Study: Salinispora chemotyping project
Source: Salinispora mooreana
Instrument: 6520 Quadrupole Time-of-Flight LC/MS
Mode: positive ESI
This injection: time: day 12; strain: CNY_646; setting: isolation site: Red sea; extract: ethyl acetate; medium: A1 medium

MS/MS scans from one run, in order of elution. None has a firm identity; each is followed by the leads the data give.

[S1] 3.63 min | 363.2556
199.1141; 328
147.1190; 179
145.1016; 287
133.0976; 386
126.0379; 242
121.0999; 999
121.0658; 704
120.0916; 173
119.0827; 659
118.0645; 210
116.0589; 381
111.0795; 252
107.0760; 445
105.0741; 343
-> Best ion formula, uncertain: C22H35O4+. Some main peaks are unassigned, so the spectrum may be mixed.

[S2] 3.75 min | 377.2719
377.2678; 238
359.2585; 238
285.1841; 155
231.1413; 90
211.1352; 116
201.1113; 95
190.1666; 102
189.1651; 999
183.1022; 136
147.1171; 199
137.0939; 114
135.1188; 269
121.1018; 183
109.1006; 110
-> Best ion formula, uncertain: C23H37O4+. This scan alone may not settle the call.

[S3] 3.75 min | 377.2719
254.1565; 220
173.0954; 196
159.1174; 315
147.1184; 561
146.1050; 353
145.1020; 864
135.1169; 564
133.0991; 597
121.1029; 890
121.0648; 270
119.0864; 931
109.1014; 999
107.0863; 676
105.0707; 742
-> Best ion formula, uncertain: C23H37O4+.
Assigned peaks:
  105.0707: C8H9+
  107.0863: C8H11+
  109.1014: C8H13+
  119.0864: C9H11+
  121.0648: C8H9O+
  135.1169: C10H15+
  145.1020: C11H13+
  159.1174: C12H15+
  173.0954: C12H13O+

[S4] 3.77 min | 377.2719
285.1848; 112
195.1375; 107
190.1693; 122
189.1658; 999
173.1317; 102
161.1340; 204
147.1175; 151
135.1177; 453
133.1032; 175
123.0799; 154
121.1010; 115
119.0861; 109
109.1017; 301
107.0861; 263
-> Best ion formula, uncertain: C23H37O4+. This scan alone may not settle the call.
Assigned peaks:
  107.0861: C8H11+
  109.1017: C8H13+
  119.0861: C9H11+
  121.1010: C9H13+
  123.0799: C8H11O+
  135.1177: C10H15+
  147.1175: C11H15+
  173.1317: C13H17+
  195.1375: C12H19O2+ loss of C11H18O2

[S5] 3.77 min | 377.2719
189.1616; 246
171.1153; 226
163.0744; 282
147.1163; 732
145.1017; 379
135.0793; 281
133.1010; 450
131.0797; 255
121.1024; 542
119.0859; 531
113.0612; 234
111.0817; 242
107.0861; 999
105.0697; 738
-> Best ion formula, uncertain: C23H37O4+.
Assigned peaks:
  105.0697: C8H9+
  107.0861: C8H11+
  119.0859: C9H11+
  133.1010: C10H13+
  135.0793: C9H11O+
  145.1017: C11H13+
  147.1163: C11H15+
  163.0744: C10H11O2+
  171.1153: C13H15+

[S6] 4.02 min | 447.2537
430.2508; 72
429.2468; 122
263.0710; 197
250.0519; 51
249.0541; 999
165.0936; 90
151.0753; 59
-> Ranked ion formulas (unconfirmed): C21H39N2O6S+, score 0.36.

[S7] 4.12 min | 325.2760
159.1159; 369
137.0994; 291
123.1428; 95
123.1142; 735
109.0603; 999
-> Best ion formula, uncertain: C20H37O3+. This scan alone may not settle the call. Some main peaks are unassigned, so the spectrum may be mixed.

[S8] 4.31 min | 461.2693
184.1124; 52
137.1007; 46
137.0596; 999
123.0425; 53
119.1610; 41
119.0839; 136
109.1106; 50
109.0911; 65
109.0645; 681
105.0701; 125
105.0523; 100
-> Best ion formula, uncertain: C30H37O4+.
Assigned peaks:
  105.0701: C8H9+
  109.0645: C7H9O+
  137.0596: C8H9O2+

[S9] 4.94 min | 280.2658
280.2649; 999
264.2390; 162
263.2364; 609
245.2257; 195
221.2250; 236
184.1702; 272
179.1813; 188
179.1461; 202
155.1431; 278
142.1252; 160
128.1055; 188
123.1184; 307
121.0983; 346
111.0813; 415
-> A weak lead: FA 18:2 amide, C18H33NO, [M+H]+.
Assigned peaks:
  111.0813: C7H11O+ loss of C11H23N
  155.1431: C10H19O+ loss of C8H15N
  184.1702: C11H22NO+ loss of C7H12
  221.2250: C16H29+ loss of C2H5NO
  245.2257: C18H29+ loss of H2O + NH3
  263.2364: C18H31O+ loss of NH3
  280.2649: precursor

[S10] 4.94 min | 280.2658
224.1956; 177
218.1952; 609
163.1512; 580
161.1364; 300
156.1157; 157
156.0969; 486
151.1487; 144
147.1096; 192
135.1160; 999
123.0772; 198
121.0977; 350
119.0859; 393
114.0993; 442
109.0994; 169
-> Best ion formula, uncertain: C18H34NO+. This scan alone may not settle the call. Some main peaks are unassigned, so the spectrum may be mixed.

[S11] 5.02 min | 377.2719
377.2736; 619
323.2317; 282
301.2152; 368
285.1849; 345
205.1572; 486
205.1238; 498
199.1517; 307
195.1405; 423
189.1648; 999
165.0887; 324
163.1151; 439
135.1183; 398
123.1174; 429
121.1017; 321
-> By mass alone: 123.1174 C9H15+, 121.1017 C9H13+. Ranked ion formulas (unconfirmed): C20H41O4S+, score 0.18.

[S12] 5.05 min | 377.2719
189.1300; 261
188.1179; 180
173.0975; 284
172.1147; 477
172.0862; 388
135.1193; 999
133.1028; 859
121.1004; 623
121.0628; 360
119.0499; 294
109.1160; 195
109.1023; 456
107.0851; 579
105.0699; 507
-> Best ion formula, uncertain: C23H37O4+. Some main peaks are unassigned, so the spectrum may be mixed.

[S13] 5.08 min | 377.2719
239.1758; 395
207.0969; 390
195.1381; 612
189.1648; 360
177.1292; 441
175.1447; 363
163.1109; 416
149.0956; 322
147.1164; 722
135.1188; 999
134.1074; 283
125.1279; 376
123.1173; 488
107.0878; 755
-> By mass alone: 147.1164 C11H15+, 123.1173 C9H15+.

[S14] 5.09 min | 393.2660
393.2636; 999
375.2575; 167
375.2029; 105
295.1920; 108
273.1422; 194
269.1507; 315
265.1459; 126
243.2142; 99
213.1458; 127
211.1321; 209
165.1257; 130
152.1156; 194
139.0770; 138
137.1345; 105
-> Unknown.

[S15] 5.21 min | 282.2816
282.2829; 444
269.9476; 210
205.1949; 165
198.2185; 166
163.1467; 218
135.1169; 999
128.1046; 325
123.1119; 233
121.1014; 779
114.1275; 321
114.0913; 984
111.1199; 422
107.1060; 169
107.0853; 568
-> Ion C18H36NO+, likely [M+H]+ of C18H35NO; structure open. This scan alone may not settle the call.
Assigned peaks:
  107.0853: C8H11+ loss of C10H25NO
  114.0913: C6H12NO+ loss of C12H24
  114.1275: C7H16N+ loss of C11H20O
  121.1014: C9H13+ loss of C9H23NO
  135.1169: C10H15+ loss of C8H21NO
  205.1949: C15H25+ loss of C3H11NO

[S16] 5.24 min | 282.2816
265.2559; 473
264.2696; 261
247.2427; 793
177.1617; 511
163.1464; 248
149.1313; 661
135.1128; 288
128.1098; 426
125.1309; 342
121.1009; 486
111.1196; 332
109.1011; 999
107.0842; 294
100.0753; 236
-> A weak lead: FA 18:1 amide, C18H35NO, [M+H]+.
Assigned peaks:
  100.0753: C5H10NO+ loss of C13H26
  107.0842: C8H11+ loss of C10H25NO
  109.1011: C8H13+ loss of C10H23NO
  121.1009: C9H13+ loss of C9H23NO
  149.1313: C11H17+ loss of C7H19NO
  247.2427: C18H31+ loss of H2O + NH3
  264.2696: C18H34N+ loss of H2O

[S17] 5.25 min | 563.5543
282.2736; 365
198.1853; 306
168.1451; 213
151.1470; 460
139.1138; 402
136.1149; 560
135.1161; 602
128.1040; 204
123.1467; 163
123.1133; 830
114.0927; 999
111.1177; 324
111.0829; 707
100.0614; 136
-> Best ion formula, uncertain: C36H71N2O2+. This ion alone may not settle the call. Some main peaks are unassigned, so the spectrum may be mixed.

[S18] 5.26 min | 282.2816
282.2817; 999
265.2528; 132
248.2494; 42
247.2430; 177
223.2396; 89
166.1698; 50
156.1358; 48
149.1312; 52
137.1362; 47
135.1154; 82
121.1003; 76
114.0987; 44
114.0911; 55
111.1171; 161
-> Losses from the precursor: NH3 to 265.2528, H2O + NH3 to 247.2430. Ranked ion formulas (unconfirmed): C18H36NO+, score 0.59. If right, neutral C18H35NO, [M+H]+. Assuming C18H36NO+: fragment formulas: 265.2528 C18H33O+, 247.2430 C18H31+, 149.1312 C11H17+, 135.1154 C10H15+, 121.1003 C9H13+, 114.0911 C6H12NO+, 111.1171 C8H15+.

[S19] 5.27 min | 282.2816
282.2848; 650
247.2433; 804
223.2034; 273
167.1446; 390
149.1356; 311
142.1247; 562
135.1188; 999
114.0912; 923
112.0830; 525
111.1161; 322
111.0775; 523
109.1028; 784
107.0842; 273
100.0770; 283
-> Losses from the precursor: H2O + NH3 to 247.2433.

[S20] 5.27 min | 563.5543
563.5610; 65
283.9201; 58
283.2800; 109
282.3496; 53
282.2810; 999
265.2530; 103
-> Composition C36H71N2O2+; not identified further. This scan alone may not settle the call.

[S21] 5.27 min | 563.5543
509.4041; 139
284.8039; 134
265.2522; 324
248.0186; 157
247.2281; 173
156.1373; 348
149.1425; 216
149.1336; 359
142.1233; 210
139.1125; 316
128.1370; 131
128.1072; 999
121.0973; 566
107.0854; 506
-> Composition C36H71N2O2+; not identified further. This scan alone may not settle the call.
Assigned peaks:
  107.0854: C8H11+
  121.0973: C4H13N2O2+
  128.1072: C7H14NO+
  139.1125: C9H15O+
  142.1233: C8H16NO+
  156.1373: C9H18NO+
  247.2281: C17H29N+•
  265.2522: C18H33O+

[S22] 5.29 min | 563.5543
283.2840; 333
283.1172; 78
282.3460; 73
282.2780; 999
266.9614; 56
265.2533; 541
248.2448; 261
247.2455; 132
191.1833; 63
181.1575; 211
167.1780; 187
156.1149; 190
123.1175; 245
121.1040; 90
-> Composition C36H71N2O2+; not identified further. This scan alone may not settle the call.
Assigned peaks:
  123.1175: C9H15+
  167.1780: C12H23+
  181.1575: C12H21O+
  265.2533: C18H33O+
  282.2780: C18H36NO+

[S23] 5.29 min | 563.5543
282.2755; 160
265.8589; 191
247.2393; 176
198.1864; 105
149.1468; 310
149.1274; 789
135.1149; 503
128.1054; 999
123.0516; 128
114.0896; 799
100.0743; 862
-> Composition C36H71N2O2+; not identified further. This scan alone may not settle the call. Some main peaks are unassigned, so the spectrum may be mixed.

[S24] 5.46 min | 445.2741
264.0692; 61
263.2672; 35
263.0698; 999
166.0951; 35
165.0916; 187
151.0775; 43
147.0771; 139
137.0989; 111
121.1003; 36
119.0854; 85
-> Best ion formula, uncertain: C23H42O6P+. This scan alone may not settle the call.

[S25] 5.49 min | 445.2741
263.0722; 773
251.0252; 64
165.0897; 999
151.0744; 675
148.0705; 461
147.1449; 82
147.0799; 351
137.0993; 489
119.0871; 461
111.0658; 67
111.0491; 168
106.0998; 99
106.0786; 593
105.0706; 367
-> Tentatively Salinipostin E, CCCCCCCCCCCCCOP1(=O)OCC2COC(=O)C2=C(CC(C)C)O1 or a related isomer (C23H41O6P, [M+H]+).
Assigned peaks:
  105.0706: C8H9+
  106.0786: C8H10+•
  147.0799: C10H11O+
  151.0744: C9H11O2+
  165.0897: C10H13O2+
Structure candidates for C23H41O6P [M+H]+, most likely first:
  Salinipostin E, CCCCCCCCCCCCCOP1(=O)OCC2COC(=O)C2=C(CC(C)C)O1: 0.35
  Salinipostin C, CCCCCCCCCCCCCOP1(=O)OCC2COC(=O)C2=C(CCCC)O1: 0.27
  Salinipostin G, CCCCCCCCCCCCCCOP1(=O)OCC2COC(=O)C2=C(CCC)O1: 0.03
  not listed: 0.35

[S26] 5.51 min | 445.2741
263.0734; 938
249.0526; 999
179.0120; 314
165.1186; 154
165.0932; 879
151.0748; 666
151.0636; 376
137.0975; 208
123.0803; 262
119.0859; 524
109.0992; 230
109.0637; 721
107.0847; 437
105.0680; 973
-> Best ion formula, uncertain: C23H42O6P+. This scan alone may not settle the call.

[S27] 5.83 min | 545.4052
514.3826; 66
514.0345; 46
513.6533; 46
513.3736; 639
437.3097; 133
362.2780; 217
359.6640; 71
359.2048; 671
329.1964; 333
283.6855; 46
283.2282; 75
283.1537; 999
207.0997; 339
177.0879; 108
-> Ion C26H53N6O6+, likely [M+H]+ of C26H52N6O6; structure open.
Assigned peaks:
  329.1964: C17H29O6+
  359.2048: C14H27N6O5+ loss of C12H26O
  362.2780: C16H36N5O4+ loss of C10H17NO2
  513.3736: C25H49N6O5+ loss of CH4O
Structure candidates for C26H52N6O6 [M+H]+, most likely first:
  CCCCCCCCCCCCOCN(COC)c1nc(N(COC)COC)nc(N(COC)COC)n1 (in silico): 0.21
  not listed: 0.79

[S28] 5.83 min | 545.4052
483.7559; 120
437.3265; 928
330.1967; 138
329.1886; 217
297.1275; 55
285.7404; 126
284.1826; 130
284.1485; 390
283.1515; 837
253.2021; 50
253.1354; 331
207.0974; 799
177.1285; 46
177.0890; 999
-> Ion C26H53N6O6+, likely [M+H]+ of C26H52N6O6; structure open. This scan alone may not settle the call.
Assigned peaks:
  177.0890: C7H9N6+
  253.2021: C13H25N4O+
  284.1826: C10H26N3O6+
  297.1275: C22H17O+
  437.3265: C24H43N3O4+•
Structure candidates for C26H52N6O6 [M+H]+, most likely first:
  CCCCCCCCCCCCOCN(COC)c1nc(N(COC)COC)nc(N(COC)COC)n1 (in silico): 0.15
  not listed: 0.85

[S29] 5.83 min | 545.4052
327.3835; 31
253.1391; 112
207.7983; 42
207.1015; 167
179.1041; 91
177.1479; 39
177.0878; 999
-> Ion C26H53N6O6+, likely [M+H]+ of C26H52N6O6; structure open. This scan alone may not settle the call.
Assigned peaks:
  179.1041: C7H11N6+
  207.1015: C12H15O3+
Structure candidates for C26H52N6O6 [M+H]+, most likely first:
  CCCCCCCCCCCCOCN(COC)c1nc(N(COC)COC)nc(N(COC)COC)n1 (in silico): 0.15
  not listed: 0.85

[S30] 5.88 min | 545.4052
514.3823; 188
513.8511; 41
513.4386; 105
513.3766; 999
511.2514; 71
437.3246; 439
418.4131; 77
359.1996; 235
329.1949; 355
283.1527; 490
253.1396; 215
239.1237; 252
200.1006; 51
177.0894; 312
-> Ion C26H53N6O6+, likely [M+H]+ of C26H52N6O6; structure open.
Assigned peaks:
  437.3246: C24H43N3O4+•
  513.3766: C25H49N6O5+ loss of CH4O
Structure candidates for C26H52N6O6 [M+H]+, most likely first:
  CCCCCCCCCCCCOCN(COC)c1nc(N(COC)COC)nc(N(COC)COC)n1 (in silico): 0.21
  not listed: 0.79

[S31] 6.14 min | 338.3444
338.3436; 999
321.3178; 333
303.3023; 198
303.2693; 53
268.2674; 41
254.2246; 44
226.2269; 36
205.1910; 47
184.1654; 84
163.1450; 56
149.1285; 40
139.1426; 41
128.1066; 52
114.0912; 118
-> Best ion formula, uncertain: C22H44NO+.
